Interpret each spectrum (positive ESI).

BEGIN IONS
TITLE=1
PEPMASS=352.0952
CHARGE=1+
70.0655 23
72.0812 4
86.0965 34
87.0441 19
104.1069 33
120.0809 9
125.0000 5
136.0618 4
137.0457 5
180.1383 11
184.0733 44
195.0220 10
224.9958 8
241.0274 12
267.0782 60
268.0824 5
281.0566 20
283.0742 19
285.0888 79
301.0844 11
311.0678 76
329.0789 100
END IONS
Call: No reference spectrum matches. Formula: undetermined. Small ions: 120.0809 C8H10N+, 104.1069 C5H14NO+, 87.0441 C4H7O2+, 86.0965 C5H12N+, 70.0655 C4H8N+. Possible markers: 104.1069 (choline), 70.0655 (proline immonium). Elutes at 2.0 min.

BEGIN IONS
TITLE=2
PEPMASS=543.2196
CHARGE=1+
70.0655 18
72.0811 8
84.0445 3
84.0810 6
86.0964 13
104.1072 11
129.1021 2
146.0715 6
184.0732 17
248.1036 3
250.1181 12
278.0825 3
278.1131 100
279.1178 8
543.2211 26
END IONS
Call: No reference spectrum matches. Formula: undetermined. Small ions: 104.1072 C5H14NO+, 86.0964 C5H12N+, 84.0810 C5H10N+, 72.0811 C4H10N+, 70.0655 C4H8N+. Possible markers: 70.0655 (proline immonium). Elutes at 1.7 min.

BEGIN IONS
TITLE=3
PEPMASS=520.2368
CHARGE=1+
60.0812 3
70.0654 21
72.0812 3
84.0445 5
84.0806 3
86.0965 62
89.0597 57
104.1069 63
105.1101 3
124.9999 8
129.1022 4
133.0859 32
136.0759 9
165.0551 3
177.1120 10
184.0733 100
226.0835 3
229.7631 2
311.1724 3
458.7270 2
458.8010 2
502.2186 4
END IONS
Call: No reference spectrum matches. Ranked ion formulas (unconfirmed): C23H38NO12+, score 0.47. Small ions: 136.0759 C8H10NO+, 104.1069 C5H14NO+, 89.0597 C4H9O2+, 86.0965 C5H12N+, 70.0654 C4H8N+. Possible markers: 104.1069 (choline), 89.0597 (polyethylene glycol unit), 70.0654 (proline immonium). Elutes at 2.0 min.

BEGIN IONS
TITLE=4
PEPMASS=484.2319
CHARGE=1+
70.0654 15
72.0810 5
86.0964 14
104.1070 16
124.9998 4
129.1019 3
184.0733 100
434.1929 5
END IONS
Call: Likely formula C20H38NO10P ([M+H]+, ion C20H39NO10P+). Likely class: Glycerophospholipids. Elutes at 1.8 min.
Possible structures for C20H38NO10P [M+H]+ (probability): CCCCCC(=O)OCC(COP(=O)([O-])OCC[N+](C)(C)C)OC(=O)CCCCC(=O)O (in silico) 0.04; CCCCCCC(=O)OCC(COP(=O)([O-])OCC[N+](C)(C)C)OC(=O)CCCC(=O)O (in silico) 0.04; CCCCCC(=O)OC(COC(=O)CCCCC(=O)O)COP(=O)([O-])OCC[N+](C)(C)C (in silico) 0.03; other 0.89
Annotated peaks: 434.1929 = C19H33NO8P+ loss of CH6O2; 184.0733 = C5H15NO4P+; 104.1070 = C5H14NO+; 86.0964 = C5H12N+; 72.0810 = C4H10N+; 70.0654 = C4H8N+

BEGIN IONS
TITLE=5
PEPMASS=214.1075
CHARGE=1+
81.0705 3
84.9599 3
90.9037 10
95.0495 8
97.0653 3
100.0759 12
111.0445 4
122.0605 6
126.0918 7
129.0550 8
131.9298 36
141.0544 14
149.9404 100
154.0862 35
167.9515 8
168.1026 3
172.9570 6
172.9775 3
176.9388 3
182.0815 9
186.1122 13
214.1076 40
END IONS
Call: Tentative composition C10H16NO4+. Elutes at 1.7 min.

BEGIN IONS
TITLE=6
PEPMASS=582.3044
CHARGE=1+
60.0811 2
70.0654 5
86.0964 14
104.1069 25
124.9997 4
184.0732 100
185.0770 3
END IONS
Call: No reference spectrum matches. Formula: undetermined. Small ions: 104.1069 C5H14NO+, 86.0964 C5H12N+. Possible markers: 104.1069 (choline). Elutes at 2.0 min.

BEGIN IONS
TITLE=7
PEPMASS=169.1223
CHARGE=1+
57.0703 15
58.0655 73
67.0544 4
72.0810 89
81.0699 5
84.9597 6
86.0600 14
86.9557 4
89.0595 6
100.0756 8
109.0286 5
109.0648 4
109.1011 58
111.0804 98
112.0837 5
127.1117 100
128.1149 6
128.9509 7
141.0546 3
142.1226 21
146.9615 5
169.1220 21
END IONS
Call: Likely formula C10H16O2 ([M+H]+, ion C10H17O2+). A better scan would help confirm this. Elutes at 2.1 min.
Possible structures for C10H16O2 [M+H]+ (probability): 2-methyl-2-(2-oxopropyl)cyclohexan-1-one, CC(=O)CC1(C)CCCCC1=O 0.04; 4,5-dimethyloct-4-ene-2,7-dione, CC(=O)CC(C)=C(C)CC(C)=O 0.04; 1-(2,5-dimethyl-3,4-dihydropyran-2-yl)propan-2-one, CC(=O)CC1(C)CCC(C)=CO1 0.03; 4-methylnon-3-ene-2,8-dione, CC(=O)C=C(C)CCCC(C)=O 0.03; other 0.86
Annotated peaks: 169.1220 = precursor; 127.1117 = C8H15O+ loss of C2H2O; 111.0804 = C7H11O+ loss of C3H6O; 109.1011 = C8H13+ loss of C2H4O2; 109.0648 = C7H9O+ loss of C3H8O; 81.0699 = C6H9+ loss of C4H8O2; 57.0703 = C4H9+ loss of C6H8O2

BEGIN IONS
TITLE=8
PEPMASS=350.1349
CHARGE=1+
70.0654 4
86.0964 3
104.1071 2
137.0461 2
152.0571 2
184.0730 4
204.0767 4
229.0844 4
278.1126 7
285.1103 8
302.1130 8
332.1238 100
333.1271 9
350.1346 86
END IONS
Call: Tentative composition C16H20N3O6+. Elutes at 1.7 min.
Annotated peaks: 350.1346 = precursor; 332.1238 = C16H18N3O5+ loss of H2O; 302.1130 = C15H16N3O4+ loss of CH4O2; 278.1126 = C13H16N3O4+ loss of C3H4O2; 70.0654 = C4H8N+

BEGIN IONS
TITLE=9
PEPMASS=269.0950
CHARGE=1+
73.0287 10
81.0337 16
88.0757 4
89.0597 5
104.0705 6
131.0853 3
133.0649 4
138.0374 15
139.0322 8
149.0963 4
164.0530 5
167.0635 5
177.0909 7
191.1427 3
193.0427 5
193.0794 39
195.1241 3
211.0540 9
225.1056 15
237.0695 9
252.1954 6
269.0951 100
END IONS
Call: Likely formula C12H16N2O3S ([M+H]+, ion C12H17N2O3S+). Elutes at 2.0 min.
Annotated peaks: 269.0951 = precursor; 237.0695 = C11H13N2O2S+ loss of CH4O; 225.1056 = C11H17N2OS+ loss of CO2; 211.0540 = C9H11N2O2S+ loss of C3H6O; 193.0794 = C10H13N2S+ loss of C2H4O3; 193.0427 = C9H9N2OS+ loss of C3H8O2; 177.0909 = C11H13O2+ loss of CH4N2OS; 167.0635 = C8H11N2S+ loss of C4H6O3; 164.0530 = C9H10NS+ loss of C3H7NO3; 149.0963 = C10H13O+ loss of C2H4N2O2S; 139.0322 = C6H7N2S+ loss of C6H10O3; 138.0374 = C7H8NS+ loss of C5H9NO3; 133.0649 = C9H9O+ loss of C3H8N2O2S; 131.0853 = C10H11+ loss of C2H6N2O3S; 104.0705 = C4H10NO2+ loss of C8H7NOS; 88.0757 = C4H10NO+ loss of C8H7NO2S; 81.0337 = C5H5O+ loss of C7H12N2O2S; 73.0287 = C3H5O2+ loss of C9H12N2OS

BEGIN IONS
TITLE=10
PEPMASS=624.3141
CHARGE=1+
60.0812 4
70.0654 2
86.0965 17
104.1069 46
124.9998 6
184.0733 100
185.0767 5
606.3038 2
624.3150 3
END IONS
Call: Tentative composition C28H51NO12P+. Elutes at 2.1 min.
Annotated peaks: 624.3150 = precursor; 184.0733 = C5H15NO4P+; 124.9998 = C2H6O4P+; 104.1069 = C5H14NO+; 86.0965 = C5H12N+; 60.0812 = C3H10N+

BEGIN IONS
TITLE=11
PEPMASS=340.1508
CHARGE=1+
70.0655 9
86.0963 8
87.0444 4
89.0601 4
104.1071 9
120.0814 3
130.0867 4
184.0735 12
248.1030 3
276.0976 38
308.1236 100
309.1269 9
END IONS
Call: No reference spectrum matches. Formula: undetermined. Small ions: 104.1071 C5H14NO+, 86.0963 C5H12N+, 70.0655 C4H8N+. Elutes at 1.7 min.

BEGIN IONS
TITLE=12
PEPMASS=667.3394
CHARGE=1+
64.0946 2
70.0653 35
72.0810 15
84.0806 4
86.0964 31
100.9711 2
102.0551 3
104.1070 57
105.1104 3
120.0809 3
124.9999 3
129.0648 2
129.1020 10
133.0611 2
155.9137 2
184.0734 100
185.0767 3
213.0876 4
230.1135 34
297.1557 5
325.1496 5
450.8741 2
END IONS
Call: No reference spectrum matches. Formula: undetermined. Small ions: 104.1070 C5H14NO+, 86.0964 C5H12N+, 72.0810 C4H10N+, 70.0653 C4H8N+. Possible markers: 104.1070 (choline), 70.0653 (proline immonium). Elutes at 2.0 min.

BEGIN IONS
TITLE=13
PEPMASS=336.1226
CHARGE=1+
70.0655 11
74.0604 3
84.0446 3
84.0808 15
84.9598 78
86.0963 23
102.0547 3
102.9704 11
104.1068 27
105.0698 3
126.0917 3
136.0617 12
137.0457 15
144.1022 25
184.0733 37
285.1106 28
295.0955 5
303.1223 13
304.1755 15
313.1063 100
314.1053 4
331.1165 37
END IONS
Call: Probably not a sample metabolite as such: calcium adduct ion, CaC14H22N3O4+. Elutes at 2.0 min.

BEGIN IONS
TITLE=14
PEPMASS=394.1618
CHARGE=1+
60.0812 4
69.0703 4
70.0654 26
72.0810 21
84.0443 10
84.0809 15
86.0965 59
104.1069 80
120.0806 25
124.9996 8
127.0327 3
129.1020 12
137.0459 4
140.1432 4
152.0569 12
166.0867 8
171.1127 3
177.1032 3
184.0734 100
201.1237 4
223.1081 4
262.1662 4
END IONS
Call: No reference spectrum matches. Formula: undetermined. Small ions: 120.0806 C8H10N+, 104.1069 C5H14NO+, 86.0965 C5H12N+, 84.0809 C5H10N+, 84.0443 C4H6NO+, 72.0810 C4H10N+, 70.0654 C4H8N+. Possible markers: 120.0806 (phenylalanine immonium), 104.1069 (choline), 84.0809 (lysine or pipecolate immonium). Elutes at 1.9 min.

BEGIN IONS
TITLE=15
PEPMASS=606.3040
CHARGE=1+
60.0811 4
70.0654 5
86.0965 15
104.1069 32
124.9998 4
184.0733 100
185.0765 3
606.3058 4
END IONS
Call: Tentative composition C28H49NO11P+. Elutes at 2.0 min.
Annotated peaks: 606.3058 = precursor; 184.0733 = C5H15NO4P+; 124.9998 = C2H6O4P+; 104.1069 = C5H14NO+; 86.0965 = C5H12N+; 70.0654 = C4H8N+

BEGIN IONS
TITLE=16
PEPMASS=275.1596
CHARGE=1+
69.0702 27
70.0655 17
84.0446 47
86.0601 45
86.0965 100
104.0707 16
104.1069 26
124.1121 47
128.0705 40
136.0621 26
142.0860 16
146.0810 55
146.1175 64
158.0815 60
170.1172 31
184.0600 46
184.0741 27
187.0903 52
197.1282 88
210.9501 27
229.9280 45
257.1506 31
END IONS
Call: Tentative composition C12H23N2O5+. Elutes at 1.8 min.
Annotated peaks: 257.1506 = C12H21N2O4+ loss of H2O; 197.1282 = C10H17N2O2+ loss of C2H6O3; 184.0741 = C9H12O4+•; 170.1172 = C9H16NO2+ loss of C3H7NO3; 158.0815 = C7H12NO3+ loss of C5H11NO2; 146.1175 = C7H16NO2+ loss of C5H7NO3; 146.0810 = C6H12NO3+ loss of C6H11NO2; 142.0860 = C7H12NO2+ loss of C5H11NO3; 128.0705 = C6H10NO2+ loss of C6H13NO3; 124.1121 = C8H14N+ loss of C4H9NO5; 104.1069 = C5H14NO+ loss of C7H9NO4; 104.0707 = C4H10NO2+ loss of C8H13NO3; 86.0965 = C5H12N+ loss of C7H11NO5; 86.0601 = C4H8NO+ loss of C8H15NO4; 84.0446 = C4H6NO+ loss of C8H17NO4; 70.0655 = C4H8N+; 69.0702 = C5H9+

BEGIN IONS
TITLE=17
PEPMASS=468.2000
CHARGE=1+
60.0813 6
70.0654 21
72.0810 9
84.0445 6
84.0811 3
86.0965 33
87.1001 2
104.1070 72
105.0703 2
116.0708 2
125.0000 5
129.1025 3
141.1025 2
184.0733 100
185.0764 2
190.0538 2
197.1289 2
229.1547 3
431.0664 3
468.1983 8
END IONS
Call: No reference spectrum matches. Formula: undetermined. Small ions: 104.1070 C5H14NO+, 86.0965 C5H12N+, 84.0445 C4H6NO+, 72.0810 C4H10N+, 70.0654 C4H8N+, 60.0813 C3H10N+. Possible markers: 104.1070 (choline), 70.0654 (proline immonium). Elutes at 1.8 min.

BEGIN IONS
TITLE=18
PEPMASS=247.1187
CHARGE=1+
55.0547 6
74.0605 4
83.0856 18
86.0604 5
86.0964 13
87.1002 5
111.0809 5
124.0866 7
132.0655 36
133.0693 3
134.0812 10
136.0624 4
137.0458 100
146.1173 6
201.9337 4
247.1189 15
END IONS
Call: Tentative composition C12H15N4O2+. Elutes at 1.7 min.
Annotated peaks: 247.1189 = precursor; 137.0458 = C5H5N4O+ loss of C7H10O; 124.0866 = C6H10N3+ loss of C6H5NO2; 111.0809 = C7H11O+ loss of C5H4N4O; 86.0604 = C4H8NO+ loss of C8H7N3O; 83.0856 = C6H11+ loss of C6H4N4O2; 55.0547 = C4H7+ loss of C8H8N4O2

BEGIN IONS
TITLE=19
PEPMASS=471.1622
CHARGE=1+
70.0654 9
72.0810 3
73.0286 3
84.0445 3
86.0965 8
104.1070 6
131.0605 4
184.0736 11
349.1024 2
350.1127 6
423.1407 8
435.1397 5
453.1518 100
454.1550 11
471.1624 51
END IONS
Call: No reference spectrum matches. Ranked ion formulas (unconfirmed): C20H27N2O11+, score 0.18. Neutral losses: H2O to 453.1518. Small ions: 104.1070 C5H14NO+, 86.0965 C5H12N+, 70.0654 C4H8N+. Elutes at 1.7 min.

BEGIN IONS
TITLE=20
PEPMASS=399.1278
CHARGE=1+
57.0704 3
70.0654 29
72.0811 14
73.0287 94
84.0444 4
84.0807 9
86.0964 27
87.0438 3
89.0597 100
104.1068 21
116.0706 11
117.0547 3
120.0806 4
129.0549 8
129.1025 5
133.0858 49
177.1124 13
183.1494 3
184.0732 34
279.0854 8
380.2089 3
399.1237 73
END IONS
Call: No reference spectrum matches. Formula: undetermined. Small ions: 129.1025 C6H13N2O+, 129.0549 C6H9O3+, 116.0706 C5H10NO2+, 104.1068 C5H14NO+, 89.0597 C4H9O2+, 86.0964 C5H12N+, 84.0807 C5H10N+, 73.0287 C3H5O2+, 72.0811 C4H10N+, 70.0654 C4H8N+. Possible markers: 104.1068 (choline), 89.0597 (polyethylene glycol unit), 70.0654 (proline immonium). Elutes at 1.8 min.

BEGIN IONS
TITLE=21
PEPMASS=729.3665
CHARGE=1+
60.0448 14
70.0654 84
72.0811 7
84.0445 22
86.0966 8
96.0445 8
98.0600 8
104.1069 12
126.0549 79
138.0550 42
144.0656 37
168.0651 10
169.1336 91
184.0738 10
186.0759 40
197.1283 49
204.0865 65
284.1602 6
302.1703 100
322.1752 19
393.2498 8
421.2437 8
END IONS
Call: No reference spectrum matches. Formula: undetermined. Small ions: 144.0656 C6H10NO3+, 104.1069 C5H14NO+, 96.0445 C5H6NO+, 86.0966 C5H12N+, 84.0445 C4H6NO+, 72.0811 C4H10N+, 70.0654 C4H8N+, 60.0448 C2H6NO+. Possible markers: 84.0445 (glutamate or glutamine fragment), 70.0654 (proline immonium). Elutes at 2.0 min.

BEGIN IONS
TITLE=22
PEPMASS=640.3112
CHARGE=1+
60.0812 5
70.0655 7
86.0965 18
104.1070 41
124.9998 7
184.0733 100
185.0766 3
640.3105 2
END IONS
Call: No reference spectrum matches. Formula: undetermined. Small ions: 104.1070 C5H14NO+, 86.0965 C5H12N+, 70.0655 C4H8N+. Possible markers: 104.1070 (choline). Elutes at 2.0 min.

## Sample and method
Source given for the study: environmental samples
Instrument: Q Exactive
Preparation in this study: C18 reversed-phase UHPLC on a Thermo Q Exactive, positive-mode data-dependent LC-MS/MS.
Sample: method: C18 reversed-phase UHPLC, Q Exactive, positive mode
Title: EMP 500 Metabolomics
Keywords: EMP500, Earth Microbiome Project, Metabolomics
